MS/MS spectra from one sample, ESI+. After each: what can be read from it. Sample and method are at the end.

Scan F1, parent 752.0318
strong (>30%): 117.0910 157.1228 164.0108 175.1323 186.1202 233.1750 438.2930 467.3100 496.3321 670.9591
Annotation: Fragments with one fitting formula: 157.1228 C9H17O2+. Observed at 7.5 min.

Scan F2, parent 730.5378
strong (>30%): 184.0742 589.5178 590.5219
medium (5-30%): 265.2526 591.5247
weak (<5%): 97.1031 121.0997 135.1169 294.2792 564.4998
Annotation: Ion formula C40H77NO8P+; adduct and structure open. Observed at 5.7 min.

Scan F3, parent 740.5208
strong (>30%): 603.5356 [C37H72NaO4+]
medium (5-30%): 95.0870 120.9666 164.0082 [C2H8NNaO4P+] 265.2535 [C18H33O+] 339.2900 [C21H39O3+] 577.5182 599.5002 [C37H68NaO4+] 604.5384 740.5192 [precursor]
Annotation: Likely the lipid PE 34:1 (C39H76NO8P, [M+Na]+). This ion alone may not settle the call. Observed at 7.1 min.

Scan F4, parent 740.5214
strong (>30%): 603.5351 [C37H72NaO4+]
medium (5-30%): 120.9669 164.0080 [C2H8NNaO4P+] 265.2513 [C16H34NaO+] 577.5181 [C35H70NaO4+] 599.5042 [C37H68NaO4+] 604.5377 740.5212 [precursor]
weak (<5%): 117.0906 [C6H13O2+] 697.4739
Annotation: Tentatively the lipid PE 34:1 (C39H76NO8P, [M+Na]+). This scan alone may not settle the call. Observed at 7.1 min.

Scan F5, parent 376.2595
strong (>30%): 376.2605 [precursor]
medium (5-30%): 209.1277 275.1746 292.2036 [C16H26N3O2+ (loss of C5H8O)] 293.1861 [C16H25N2O3+ (loss of C5H9N)] 302.1877 [C17H24N3O2+ (loss of C4H10O)]
weak (<5%): 126.0530 149.0125 218.1345 294.1988
Annotation: Tentatively CC(C)(C)C(=O)Nc1cc(NC(=O)C(C)(C)C)cc(NC(=O)C(C)(C)C)c1 (C21H33N3O3, [M+H]+). Likely class: Benzene and substituted derivatives. Observed at 4.6 min.
Ranked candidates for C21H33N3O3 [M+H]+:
CC(C)(C)C(=O)Nc1cc(NC(=O)C(C)(C)C)cc(NC(=O)C(C)(C)C)c1: 0.68
something else: 0.32

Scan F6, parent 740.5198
strong (>30%): 603.5352 [C37H72NaO4+]
medium (5-30%): 164.0089 [C2H8NNaO4P+] 265.2541 [C18H33O+] 308.2931 [C18H39NNaO+] 577.5177 [C35H70NaO4+] 599.5007 [C37H68NaO4+] 604.5380
weak (<5%): 95.0865 339.2886 [C19H40NaO3+] 740.5242 [precursor]
Annotation: Likely the lipid PE 34:1 (C39H76NO8P, [M+Na]+). This ion alone may not settle the call. Observed at 6.5 min.

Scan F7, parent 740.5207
strong (>30%): 603.5342 [C37H72NaO4+]
medium (5-30%): 164.0080 [C2H8NNaO4P+] 265.2525 [C18H33O+] 308.2947 339.2884 [C19H40NaO3+] 577.5220 [C37H69O4+] 599.4996 604.5387 740.5206 [precursor]
weak (<5%): 95.0868
Annotation: Likely the lipid PE 34:1 (C39H76NO8P, [M+Na]+). This ion alone may not settle the call. Observed at 6.5 min.

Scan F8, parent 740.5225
strong (>30%): 603.5342 [C37H72NaO4+]
medium (5-30%): 164.0087 [C2H8NNaO4P+] 265.2530 [C18H33O+] 308.2939 [C18H39NNaO+] 577.5178 [C35H70NaO4+] 599.5007 [C37H68NaO4+] 604.5385 740.5189 [precursor]
weak (<5%): 120.9672 697.4766
Annotation: Tentatively the lipid PE 34:1 (C39H76NO8P, [M+Na]+). This scan alone may not settle the call. Observed at 7.1 min.

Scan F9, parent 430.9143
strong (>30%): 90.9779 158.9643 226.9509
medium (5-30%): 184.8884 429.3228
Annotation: Probably not a sample metabolite as such: salt cluster ion, C6H6O12Na7+. Observed at 9.2 min.

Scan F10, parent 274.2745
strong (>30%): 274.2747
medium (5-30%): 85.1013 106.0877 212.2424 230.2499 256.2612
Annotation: Ion formula C16H36NO2+; adduct and structure open. Observed at 4.2 min.

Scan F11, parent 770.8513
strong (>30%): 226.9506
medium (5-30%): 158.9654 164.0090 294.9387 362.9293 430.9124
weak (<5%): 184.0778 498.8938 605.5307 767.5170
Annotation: Probably not a sample metabolite as such: salt cluster ion, C11H7O18F6Na10+. This scan alone may not settle the call. Observed at 9.3 min.

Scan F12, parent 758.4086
strong (>30%): 344.1822 [C15H26N3O6+]
medium (5-30%): 199.1087 [C9H15N2O3+] 217.1346 [C13H17N2O+] 227.1028 [C10H15N2O4+] 245.1274 268.1659 [C13H22N3O3+] 345.1860 588.3041 [C29H42N5O8+] 589.3052 758.4120 [precursor]
Annotation: Ion C37H56N7O10+, likely [M+H]+ of C37H55N7O10; structure open. Likely class: Carboxylic acids and derivatives. Observed at 3.2 min.
Ranked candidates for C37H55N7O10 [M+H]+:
CC(NC(=O)C(N)C(C)C)C(=O)N1CCCC1C(=O)NC(Cc1ccccc1)C(=O)N1CCCC1C(=O)NC(CCC(=O)O)C(=O)NC(C(=O)O)C(C)C (in silico): 0.22
something else: 0.78

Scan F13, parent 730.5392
strong (>30%): 184.0733 [C5H15NO4P+] 589.5193 [C38H69O4+] 590.5230
medium (5-30%): 95.0854 [C7H11+] 265.2527 [C18H33O+] 294.2824 591.5269
weak (<5%): 97.1020 164.0098 325.2735
Annotation: Ion formula C40H77NO8P+; adduct and structure open. Likely class: Glycerophospholipids. This scan alone may not settle the call. Observed at 6.3 min.

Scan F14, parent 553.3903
strong (>30%): 313.1811 [C15H30NaO3S+] 553.3896 [precursor]
medium (5-30%): 263.2010 [C17H27O2+] 314.1844 315.1786 550.6310 551.6328
weak (<5%): 264.2004 312.1747 551.3592
Annotation: Ion C30H58NaO5S+, likely [M+Na]+ of C30H58O5S; structure open. Observed at 7.6 min.
Ranked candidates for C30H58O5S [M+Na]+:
Didodecyl 3,3'-sulphinylbispropionate, CCCCCCCCCCCCOC(=O)CC[S+]([O-])CCC(=O)OCCCCCCCCCCCC: 0.37
something else: 0.63

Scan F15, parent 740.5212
strong (>30%): 603.5342 [C37H72NaO4+]
medium (5-30%): 164.0091 [C2H8NNaO4P+] 265.2537 [C18H33O+] 308.2950 339.2906 [C21H39O3+] 577.5207 599.4999 604.5383 697.4757 740.5202 [precursor]
Annotation: Likely the lipid PE 34:1 (C39H76NO8P, [M+Na]+). This ion alone may not settle the call. Observed at 6.4 min.

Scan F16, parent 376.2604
strong (>30%): 302.1866 [C17H24N3O2+ (loss of C4H10O)] 376.2600 [precursor]
medium (5-30%): 208.1415 209.1289 [C11H17N2O2+] 218.1282 275.1746 292.2019 [C16H26N3O2+ (loss of C5H8O)] 293.1876 [C16H25N2O3+ (loss of C5H9N)]
weak (<5%): 125.0720 [C6H9N2O+] 303.1890
Annotation: [M+H]+ of C21H33N3O3, probably CC(C)(C)C(=O)Nc1cc(NC(=O)C(C)(C)C)cc(NC(=O)C(C)(C)C)c1. Observed at 4.5 min.
Ranked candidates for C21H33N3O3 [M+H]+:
CC(C)(C)C(=O)Nc1cc(NC(=O)C(C)(C)C)cc(NC(=O)C(C)(C)C)c1: 0.71
something else: 0.29

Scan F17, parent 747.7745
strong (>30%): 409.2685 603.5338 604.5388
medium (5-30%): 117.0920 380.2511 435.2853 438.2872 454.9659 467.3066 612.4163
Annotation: Fragments with one fitting formula: 117.0920 C6H13O2+. Observed at 7.7 min.

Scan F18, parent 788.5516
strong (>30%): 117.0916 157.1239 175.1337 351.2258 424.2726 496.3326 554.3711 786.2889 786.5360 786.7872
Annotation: Fragments with one fitting formula: 117.0916 C6H13O2+. Observed at 8.3 min.

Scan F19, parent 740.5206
strong (>30%): 603.5352 [C37H72NaO4+]
medium (5-30%): 120.9670 164.0089 [C2H8NNaO4P+] 265.2531 [C18H33O+] 308.2932 [C18H39NNaO+] 339.2890 577.5184 599.5005 [C37H68NaO4+] 604.5392 740.5178 [precursor]
Annotation: Tentatively the lipid PE 34:1 (C39H76NO8P, [M+Na]+). This ion alone may not settle the call. Observed at 7.1 min.

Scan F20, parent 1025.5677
strong (>30%): 682.3921 1025.5645 [precursor]
medium (5-30%): 197.1296 [C10H17N2O2+] 344.1824 [C15H26N3O6+] 554.3297 583.3257 584.3262 654.3976 683.3981 926.5004 [C45H68N9O12+ (loss of C5H9NO)]
Annotation: Tentative composition C50H77N10O13+. Observed at 3.3 min.

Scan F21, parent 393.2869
strong (>30%): 376.2600 [C21H34N3O3+ (loss of NH3)]
medium (5-30%): 292.2021 [C16H26N3O2+] 293.1875 [C16H25N2O3+] 302.1853 377.2630
weak (<5%): 107.9672 209.1268 275.1705 303.1844 358.2543
Annotation: Tentatively CC(C)(C)C(=O)Nc1cc(NC(=O)C(C)(C)C)cc(NC(=O)C(C)(C)C)c1 (C21H33N3O3, [M+NH4]+). Likely class: Benzene and substituted derivatives. Observed at 4.5 min.
Ranked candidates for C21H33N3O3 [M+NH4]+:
CC(C)(C)C(=O)Nc1cc(NC(=O)C(C)(C)C)cc(NC(=O)C(C)(C)C)c1: 0.67
N-[3,5-bis(2-methylbutanoylamino)phenyl]-2-methylbutanamide, CCC(C)C(=O)Nc1cc(NC(=O)C(C)CC)cc(NC(=O)C(C)CC)c1: 0.05
something else: 0.28

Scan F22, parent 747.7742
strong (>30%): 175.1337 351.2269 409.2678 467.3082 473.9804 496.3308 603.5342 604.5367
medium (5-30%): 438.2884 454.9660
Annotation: No annotation. Observed at 7.8 min.

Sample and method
Species: Escherichia coli
Instrument: impact HD
Run details: strain: BL21; genotype: carries pCap05 vector with Akkermansia BGC; extract: methanol-water (4:1)
Project: Akkermansia muciniphila BGC cloned vector
